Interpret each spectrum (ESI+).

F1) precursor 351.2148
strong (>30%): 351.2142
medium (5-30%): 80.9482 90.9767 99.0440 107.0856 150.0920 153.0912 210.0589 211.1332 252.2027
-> Tentative composition C18H32NaO5+. A better scan would help confirm this. It comes off at 3.5 min.

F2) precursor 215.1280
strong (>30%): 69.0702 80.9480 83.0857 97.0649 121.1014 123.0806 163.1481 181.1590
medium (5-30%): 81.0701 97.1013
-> Tentative composition C11H19O4+. (p = 0.66). It comes off at 3.6 min.
Annotated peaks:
69.0702 C5H9+
81.0701 C6H9+
83.0857 C6H11+
97.0649 C6H9O+
97.1013 C7H13+
121.1014 C9H13+ (C2H6O4 lost)
123.0806 C8H11O+ (C3H8O3 lost)

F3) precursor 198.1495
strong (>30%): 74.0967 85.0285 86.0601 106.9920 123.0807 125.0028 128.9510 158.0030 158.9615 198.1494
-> Composition C11H20NO2+; not identified further. A better scan would help confirm this. Much of the strong signal is not assigned to this ion. It comes off at 3.6 min.
